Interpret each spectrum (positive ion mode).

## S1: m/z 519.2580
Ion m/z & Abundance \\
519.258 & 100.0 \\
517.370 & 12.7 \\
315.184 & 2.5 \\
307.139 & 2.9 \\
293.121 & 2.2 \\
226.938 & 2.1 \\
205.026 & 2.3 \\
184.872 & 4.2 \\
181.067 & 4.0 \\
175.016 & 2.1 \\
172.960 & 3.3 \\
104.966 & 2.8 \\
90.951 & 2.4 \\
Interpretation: Tentative composition C27H34F3N4O3+. A better scan would help confirm this. Observed at 8.1 min.

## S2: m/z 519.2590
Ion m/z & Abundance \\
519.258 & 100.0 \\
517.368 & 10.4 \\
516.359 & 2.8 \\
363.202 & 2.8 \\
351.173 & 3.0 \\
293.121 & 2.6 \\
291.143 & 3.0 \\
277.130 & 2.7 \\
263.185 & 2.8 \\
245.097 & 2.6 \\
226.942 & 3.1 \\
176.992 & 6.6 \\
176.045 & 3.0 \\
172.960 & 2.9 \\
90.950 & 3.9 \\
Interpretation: Tentative composition C27H34F3N4O3+. A better scan would help confirm this. Observed at 8.8 min.

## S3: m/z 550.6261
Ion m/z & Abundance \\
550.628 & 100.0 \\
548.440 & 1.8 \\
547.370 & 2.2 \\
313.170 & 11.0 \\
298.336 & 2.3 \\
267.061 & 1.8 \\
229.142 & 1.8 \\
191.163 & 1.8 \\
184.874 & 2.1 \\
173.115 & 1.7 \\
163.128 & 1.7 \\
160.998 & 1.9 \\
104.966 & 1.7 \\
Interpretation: Reads as inorganic or metal-containing ion. A better scan would help confirm this. (p = 0.74). Observed at 7.4 min.

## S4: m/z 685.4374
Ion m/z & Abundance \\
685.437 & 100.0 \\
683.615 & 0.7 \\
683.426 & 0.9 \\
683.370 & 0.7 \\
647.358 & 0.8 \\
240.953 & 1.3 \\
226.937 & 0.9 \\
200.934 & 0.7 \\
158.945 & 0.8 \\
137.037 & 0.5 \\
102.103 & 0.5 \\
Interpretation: Ion formula C42H63NaO4P+; adduct and structure open. Another ion of the same compound would help confirm this. Observed at 7.9 min.

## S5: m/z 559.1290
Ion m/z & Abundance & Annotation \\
559.129 & 100.0 & precursor \\
557.404 & 6.3 &  \\
302.050 & 5.1 &  \\
301.198 & 8.7 &  \\
301.050 & 6.1 &  \\
299.054 & 5.7 & C15H8N4NaO2+ \\
Interpretation: Tentative composition C26H25ClN6NaO3S+. A better scan would help confirm this. (p = 0.69). Observed at 6.2 min.
Ranked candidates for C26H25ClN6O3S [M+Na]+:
- N#CCCN(C1CCCC1)S(=O)(=O)c1ccc(Nc2ncc3c(n2)-c2ccc(Cl)cc2NC(=O)C3)cc1 0.08
- [C-]#[N+]CCN(C1CCCC1)S(=O)(=O)c1ccc(Nc2ncc3c(n2)-c2ccc(Cl)cc2NC(=O)C3)cc1 0.03
- not listed 0.89

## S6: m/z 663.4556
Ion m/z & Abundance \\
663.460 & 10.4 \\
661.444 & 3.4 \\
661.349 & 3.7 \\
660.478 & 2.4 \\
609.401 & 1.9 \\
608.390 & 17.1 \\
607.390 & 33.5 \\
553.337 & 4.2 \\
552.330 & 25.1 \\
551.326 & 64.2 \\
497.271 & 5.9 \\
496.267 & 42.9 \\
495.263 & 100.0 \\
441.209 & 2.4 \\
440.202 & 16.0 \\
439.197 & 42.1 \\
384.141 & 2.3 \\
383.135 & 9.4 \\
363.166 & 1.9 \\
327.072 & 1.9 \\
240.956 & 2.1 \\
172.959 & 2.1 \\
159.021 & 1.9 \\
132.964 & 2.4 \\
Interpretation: Ion formula C42H64O4P+; adduct and structure open. A better scan would help confirm this. Observed at 8.5 min.

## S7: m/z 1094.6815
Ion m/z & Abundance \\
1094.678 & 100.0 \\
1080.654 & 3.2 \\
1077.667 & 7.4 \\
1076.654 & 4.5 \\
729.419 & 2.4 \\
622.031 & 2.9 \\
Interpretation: Tentative composition C58H92N7O13+. A better scan would help confirm this. Observed at 6.4 min.

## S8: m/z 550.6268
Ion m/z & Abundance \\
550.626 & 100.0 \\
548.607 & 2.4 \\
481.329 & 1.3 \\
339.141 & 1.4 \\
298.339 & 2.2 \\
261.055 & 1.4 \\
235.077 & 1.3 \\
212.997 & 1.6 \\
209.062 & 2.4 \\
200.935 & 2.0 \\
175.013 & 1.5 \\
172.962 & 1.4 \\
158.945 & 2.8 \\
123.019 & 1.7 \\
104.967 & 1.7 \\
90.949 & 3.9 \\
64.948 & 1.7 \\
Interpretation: Reads as inorganic or metal-containing ion. A better scan would help confirm this. (p = 0.78). Observed at 8.1 min.

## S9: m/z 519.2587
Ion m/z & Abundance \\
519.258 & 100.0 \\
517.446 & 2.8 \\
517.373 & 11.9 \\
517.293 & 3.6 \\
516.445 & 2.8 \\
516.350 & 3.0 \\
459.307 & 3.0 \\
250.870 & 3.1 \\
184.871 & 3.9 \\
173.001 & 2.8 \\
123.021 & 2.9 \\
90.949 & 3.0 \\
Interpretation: Tentative composition C27H34F3N4O3+. A better scan would help confirm this. Observed at 7.4 min.

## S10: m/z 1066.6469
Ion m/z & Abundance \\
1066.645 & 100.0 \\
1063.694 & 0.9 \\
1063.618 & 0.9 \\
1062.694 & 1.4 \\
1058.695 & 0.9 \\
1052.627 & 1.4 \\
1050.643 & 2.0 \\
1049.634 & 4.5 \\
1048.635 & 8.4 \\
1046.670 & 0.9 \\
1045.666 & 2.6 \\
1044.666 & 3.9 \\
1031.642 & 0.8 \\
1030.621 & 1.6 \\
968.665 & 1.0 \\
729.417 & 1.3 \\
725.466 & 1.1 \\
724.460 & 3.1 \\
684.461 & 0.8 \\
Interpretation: Losses from the precursor: H2O to 1048.635, 2 H2O to 1030.621. Observed at 6.2 min.

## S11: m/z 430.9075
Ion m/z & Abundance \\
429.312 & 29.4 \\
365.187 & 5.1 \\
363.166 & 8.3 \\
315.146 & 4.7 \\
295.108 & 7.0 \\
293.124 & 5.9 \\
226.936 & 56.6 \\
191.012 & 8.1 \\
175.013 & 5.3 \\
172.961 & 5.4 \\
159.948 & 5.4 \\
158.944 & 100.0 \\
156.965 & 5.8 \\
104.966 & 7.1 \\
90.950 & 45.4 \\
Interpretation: Reads as inorganic or metal-containing ion. (p = 0.80). Observed at 8.8 min.

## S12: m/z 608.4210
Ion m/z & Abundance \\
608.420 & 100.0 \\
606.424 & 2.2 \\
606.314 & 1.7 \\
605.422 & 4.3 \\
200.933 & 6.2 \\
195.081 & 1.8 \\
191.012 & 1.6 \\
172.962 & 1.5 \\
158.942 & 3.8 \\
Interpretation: Tentative composition C31H64NO6P2+. A better scan would help confirm this. Observed at 7.9 min.

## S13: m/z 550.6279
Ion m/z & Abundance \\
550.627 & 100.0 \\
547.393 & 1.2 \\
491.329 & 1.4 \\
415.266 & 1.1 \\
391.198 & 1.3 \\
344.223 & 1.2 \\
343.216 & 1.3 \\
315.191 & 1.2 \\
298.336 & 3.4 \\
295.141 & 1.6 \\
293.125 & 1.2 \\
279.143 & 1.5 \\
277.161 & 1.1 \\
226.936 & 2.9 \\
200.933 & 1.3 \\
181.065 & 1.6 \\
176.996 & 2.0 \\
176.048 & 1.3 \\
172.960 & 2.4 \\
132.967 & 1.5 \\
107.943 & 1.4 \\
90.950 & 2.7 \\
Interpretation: Reads as inorganic or metal-containing ion. A better scan would help confirm this. (p = 0.78). Observed at 8.7 min.

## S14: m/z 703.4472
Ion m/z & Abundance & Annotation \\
701.411 & 6.2 &  \\
664.458 & 4.3 &  \\
663.457 & 48.9 &  \\
608.394 & 7.3 &  \\
607.389 & 98.2 & C36H57NaO4P+ (loss of C6H8O) \\
552.332 & 14.0 &  \\
551.326 & 100.0 & C32H49NaO4P+ (loss of C10H16O) \\
496.267 & 7.7 &  \\
495.264 & 98.3 & C28H41NaO4P+ \\
439.199 & 17.3 &  \\
383.134 & 3.2 &  \\
240.947 & 2.8 &  \\
226.937 & 11.7 &  \\
214.953 & 3.0 &  \\
200.931 & 2.9 &  \\
172.962 & 5.4 &  \\
158.942 & 5.5 &  \\
90.951 & 3.0 &  \\
Interpretation: Tentative composition C42H65NaO5P+. (p = 0.87). Observed at 8.5 min.

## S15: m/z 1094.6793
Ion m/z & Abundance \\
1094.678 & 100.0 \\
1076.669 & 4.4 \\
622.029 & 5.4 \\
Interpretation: Tentative composition C58H92N7O13+. A better scan would help confirm this. Observed at 6.5 min.

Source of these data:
Source: Roseomonas sp.
Instrument: impact HD
Study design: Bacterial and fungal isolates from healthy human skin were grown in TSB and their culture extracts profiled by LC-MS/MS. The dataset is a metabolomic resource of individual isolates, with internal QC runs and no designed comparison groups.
Sample: extract: SPE HLB, 100% MeOH elution; material: culture extract of skin isolate; medium: TSB; setting: human skin isolate
Dataset: Human Skin Microbiome Isolates
Tags: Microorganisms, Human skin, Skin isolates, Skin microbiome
